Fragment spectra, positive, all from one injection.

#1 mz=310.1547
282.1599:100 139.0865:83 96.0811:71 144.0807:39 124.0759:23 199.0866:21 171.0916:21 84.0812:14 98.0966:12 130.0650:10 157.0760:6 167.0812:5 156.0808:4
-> C18H20N3O2+; most likely C18H19N3O2 as [M+H]+. No structure assigned. Retention 231 s.
Annotated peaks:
  84.0812: C5H10N+
  96.0811: C6H10N+
  98.0966: C6H12N+
  124.0759: C7H10NO+
  130.0650: C9H8N+
  139.0865: C7H11N2O+
  144.0807: C10H10N+
  156.0808: C11H10N+
  157.0760: C10H9N2+
  167.0812: C8H11N2O2+
  171.0916: C11H11N2+
  199.0866: C12H11N2O+
  282.1599: C17H20N3O+

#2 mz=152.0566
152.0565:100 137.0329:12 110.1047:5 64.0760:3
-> Tentative composition C5H6N5O+. Retention 242 s.

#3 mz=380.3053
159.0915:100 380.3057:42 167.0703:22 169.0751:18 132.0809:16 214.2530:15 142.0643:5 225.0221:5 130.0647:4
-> Low-mass fragments fit 167.0703 C9H11O3+, 159.0915 C10H11N2+, 132.0809 C9H10N+. Possible markers: 159.0915 (tryptophan immonium). Tentative formulas, best first: C25H38N3+, score 0.28. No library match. Retention 307 s.

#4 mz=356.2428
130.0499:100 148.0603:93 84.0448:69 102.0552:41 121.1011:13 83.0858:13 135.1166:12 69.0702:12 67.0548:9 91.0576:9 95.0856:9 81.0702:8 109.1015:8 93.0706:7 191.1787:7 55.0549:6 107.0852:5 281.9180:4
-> Tentatively the lipid FA 14:1 amide of glutamic acid (C19H33NO5, [M+H]+). Retention 310 s.
Annotated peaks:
  55.0549: C4H7+
  67.0548: C5H7+
  69.0702: C5H9+
  81.0702: C6H9+
  83.0858: C6H11+
  84.0448: C4H6NO+
  93.0706: C7H9+
  95.0856: C7H11+
  102.0552: C4H8NO2+
  107.0852: C8H11+
  109.1015: C8H13+
  121.1011: C9H13+
  130.0499: C5H8NO3+
  135.1166: C10H15+
  148.0603: C5H10NO4+
  191.1787: C14H23+

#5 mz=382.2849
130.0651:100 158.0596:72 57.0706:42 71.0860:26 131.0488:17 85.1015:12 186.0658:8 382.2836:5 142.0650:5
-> Low-mass fragments fit 142.0650 C10H8N+, 131.0488 C9H7O+, 130.0651 C9H8N+, 85.1015 C6H13+, 71.0860 C5H11+. Possible markers: 130.0651 (indole methylene). No confident formula. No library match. Retention 311 s.

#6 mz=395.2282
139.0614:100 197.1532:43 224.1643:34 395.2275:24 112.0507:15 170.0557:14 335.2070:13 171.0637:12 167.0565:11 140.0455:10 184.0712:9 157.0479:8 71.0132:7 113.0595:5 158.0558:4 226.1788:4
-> Precursor loses C2H4O2 to 335.2070. Low-mass fragments fit 170.0557 C6H8N3O3+, 167.0565 C6H7N4O2+, 140.0455 C5H6N3O2+, 139.0614 C5H7N4O+, 112.0507 C4H6N3O+, 71.0132 C3H3O2+. Tentative formulas, best first: C19H31N4O5+, score 0.31. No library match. Retention 293 s.

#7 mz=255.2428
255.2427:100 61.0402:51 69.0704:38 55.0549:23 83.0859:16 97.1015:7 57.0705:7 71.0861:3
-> C15H31N2O+; most likely C15H30N2O as [M+H]+. No structure assigned. Retention 253 s.
Annotated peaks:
  55.0549: C4H7+
  57.0705: C4H9+
  69.0704: C5H9+
  71.0861: C5H11+
  83.0859: C6H11+
  97.1015: C7H13+
  255.2427: precursor
Chance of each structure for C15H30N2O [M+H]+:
  NC(=O)NC1CCCCCCCCCCCCC1 (in silico) (11%)
  O=C1NCCCCCCCCCCCCCCN1 (in silico) (5%)
  1-oxa-2,3-diazacyclooctadec-2-ene, C1CCCCCCCN=NOCCCCCCC1 (3%)
  something else (81%)

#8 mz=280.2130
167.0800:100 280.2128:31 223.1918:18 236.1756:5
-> No confident formula. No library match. Retention 198 s.

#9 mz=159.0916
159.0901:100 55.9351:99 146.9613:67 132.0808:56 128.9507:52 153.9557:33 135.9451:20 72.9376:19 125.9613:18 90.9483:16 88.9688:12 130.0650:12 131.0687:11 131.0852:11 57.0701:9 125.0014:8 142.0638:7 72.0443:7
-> Precursor loses HCN to 132.0808. Low-mass fragments fit 132.0808 C9H10N+, 131.0852 C10H11+, 130.0650 C9H8N+. No confident formula. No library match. Retention 192 s.

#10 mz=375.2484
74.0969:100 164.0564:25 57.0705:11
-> Low-mass fragments fit 164.0564 C6H6N5O+, 74.0969 C4H12N+. Tentative formulas, best first: C18H35N2O6+, score 0.35. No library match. Retention 296 s.

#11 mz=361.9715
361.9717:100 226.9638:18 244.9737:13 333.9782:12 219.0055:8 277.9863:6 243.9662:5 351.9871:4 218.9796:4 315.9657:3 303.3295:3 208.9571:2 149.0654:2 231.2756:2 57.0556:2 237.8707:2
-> Reads as inorganic or metal-containing ion. Retention 233 s.

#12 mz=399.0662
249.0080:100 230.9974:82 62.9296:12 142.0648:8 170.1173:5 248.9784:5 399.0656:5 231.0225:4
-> Low-mass fragments fit 170.1173 C9H16NO2+, 142.0648 C10H8N+. No confident formula. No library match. Retention 252 s.

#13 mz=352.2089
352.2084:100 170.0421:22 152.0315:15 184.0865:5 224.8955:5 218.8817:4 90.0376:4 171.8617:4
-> The ion is C17H31NNaO5+. This scan alone may not settle the call. Retention 295 s.
Annotated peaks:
  152.0315: C5H7NNaO3+
  170.0421: C5H9NNaO4+
  352.2084: precursor
Chance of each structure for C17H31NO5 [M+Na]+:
  glutamate dodecanoic acid, CCCCCCCCCCCC(=O)NC(CCC(=O)O)C(=O)O (42%)
  something else (58%)

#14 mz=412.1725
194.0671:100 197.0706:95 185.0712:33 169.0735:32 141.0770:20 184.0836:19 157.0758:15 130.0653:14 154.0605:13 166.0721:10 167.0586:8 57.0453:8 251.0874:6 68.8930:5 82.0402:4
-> Low-mass fragments fit 166.0721 C6H8N5O+, 157.0758 C10H9N2+, 141.0770 C5H9N4O+, 130.0653 C9H8N+. Tentative formulas, best first: C19H22N7O4+, score 0.09. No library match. Retention 233 s.

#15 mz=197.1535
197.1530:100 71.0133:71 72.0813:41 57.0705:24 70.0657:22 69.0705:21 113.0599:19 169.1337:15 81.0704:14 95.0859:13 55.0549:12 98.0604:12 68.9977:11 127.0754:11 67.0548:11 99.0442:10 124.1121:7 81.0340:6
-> Low-mass fragments fit 169.1337 C9H17N2O+, 127.0754 C7H11O2+, 124.1121 C8H14N+, 113.0599 C6H9O2+, 99.0442 C5H7O2+, 95.0859 C7H11+, 81.0704 C6H9+, 81.0340 C5H5O+. No confident formula. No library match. Retention 273 s.

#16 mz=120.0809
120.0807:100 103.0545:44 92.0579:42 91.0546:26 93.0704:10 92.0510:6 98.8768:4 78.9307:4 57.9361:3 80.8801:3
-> The ion is C8H10N+. This scan alone may not settle the call. Retention 284 s.
Annotated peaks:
  91.0546: C7H7+
  93.0704: C7H9+
  103.0545: C8H7+
  120.0807: precursor

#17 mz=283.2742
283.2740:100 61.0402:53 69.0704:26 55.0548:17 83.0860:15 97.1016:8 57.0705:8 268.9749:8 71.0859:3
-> C17H35N2O+; most likely C17H34N2O as [M+H]+. No structure assigned. Retention 284 s.
Annotated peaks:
  55.0548: C4H7+
  57.0705: C4H9+
  69.0704: C5H9+
  71.0859: C5H11+
  83.0860: C6H11+
  97.1016: C7H13+
  283.2740: precursor

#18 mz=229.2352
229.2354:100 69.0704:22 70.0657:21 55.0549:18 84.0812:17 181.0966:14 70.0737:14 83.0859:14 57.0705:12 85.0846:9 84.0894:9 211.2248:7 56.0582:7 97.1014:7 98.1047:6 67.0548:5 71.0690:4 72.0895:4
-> C14H30NO+; most likely C14H29NO as [M+H]+. No structure assigned. The selected precursor is its M+1 isotope peak. Retention 262 s.

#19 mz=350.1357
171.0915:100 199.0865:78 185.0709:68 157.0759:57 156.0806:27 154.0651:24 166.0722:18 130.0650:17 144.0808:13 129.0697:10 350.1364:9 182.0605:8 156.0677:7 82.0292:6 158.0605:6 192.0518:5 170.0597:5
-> Low-mass fragments fit 171.0915 C11H11N2+, 166.0722 C6H8N5O+, 157.0759 C10H9N2+, 156.0806 C11H10N+, 144.0808 C10H10N+, 130.0650 C9H8N+, 129.0697 C10H9+, 82.0292 C4H4NO+. Possible markers: 130.0650 (indole methylene). Tentative formulas, best first: C17H16N7O2+, score 0.17. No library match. Retention 216 s.

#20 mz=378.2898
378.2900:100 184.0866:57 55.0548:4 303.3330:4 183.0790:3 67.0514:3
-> Tentative formulas, best first: C25H36N3+, score 0.68. Assuming C25H36N3+: assigned ions: 184.0866 C11H10N3+, 55.0548 C4H7+. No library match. Retention 297 s.

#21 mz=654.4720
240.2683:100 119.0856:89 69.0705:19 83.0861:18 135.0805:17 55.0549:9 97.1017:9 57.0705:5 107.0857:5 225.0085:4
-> Tentative formulas, best first: C40H64NO6+, score 0.68. Assuming C40H64NO6+: main product ions: 240.2683 C16H34N+, 135.0805 C9H11O+, 119.0856 C9H11+, 107.0857 C8H11+, 97.1017 C7H13+, 83.0861 C6H11+, 69.0705 C5H9+, 57.0705 C4H9+, 55.0549 C4H7+. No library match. Retention 291 s.

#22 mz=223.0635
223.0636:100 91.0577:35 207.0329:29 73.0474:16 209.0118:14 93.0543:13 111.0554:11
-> Reads as siloxane background ion. Retention 269 s.

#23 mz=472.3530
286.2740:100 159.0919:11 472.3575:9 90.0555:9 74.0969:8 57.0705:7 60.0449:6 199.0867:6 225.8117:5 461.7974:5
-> Low-mass fragments fit 159.0919 C10H11N2+, 74.0969 C4H12N+, 60.0449 C2H6NO+. Tentative formulas, best first: C28H46N3O3+, score 0.48. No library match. Retention 309 s.

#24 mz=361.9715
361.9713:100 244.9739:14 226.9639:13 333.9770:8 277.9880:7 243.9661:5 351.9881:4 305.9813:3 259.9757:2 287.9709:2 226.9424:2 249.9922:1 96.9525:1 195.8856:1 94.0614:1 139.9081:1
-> Reads as inorganic or metal-containing ion. Retention 197 s.

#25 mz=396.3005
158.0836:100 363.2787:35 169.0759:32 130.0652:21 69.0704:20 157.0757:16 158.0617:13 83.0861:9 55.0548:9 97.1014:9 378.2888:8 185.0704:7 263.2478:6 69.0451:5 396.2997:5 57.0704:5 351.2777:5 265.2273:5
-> Tentative formulas, best first: C25H38N3O+, score 0.88. If right, neutral C25H37N3O, [M+H]+. Assuming C25H38N3O+: peaks explained: 265.2273 C16H29N2O+, 263.2478 C17H31N2+, 185.0704 C11H9N2O+, 169.0759 C11H9N2+, 157.0757 C10H9N2+, 130.0652 C9H8N+, 97.1014 C7H13+, 83.0861 C6H11+, 69.0704 C5H9+, 69.0451 C3H5N2+, 57.0704 C4H9+, 55.0548 C4H7+. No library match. Retention 304 s.

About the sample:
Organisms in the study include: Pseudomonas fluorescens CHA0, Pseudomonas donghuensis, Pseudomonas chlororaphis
MS platform: Q Exactive HF
Preparation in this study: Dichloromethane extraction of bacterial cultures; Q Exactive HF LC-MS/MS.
Extract: dichloromethane
Dataset: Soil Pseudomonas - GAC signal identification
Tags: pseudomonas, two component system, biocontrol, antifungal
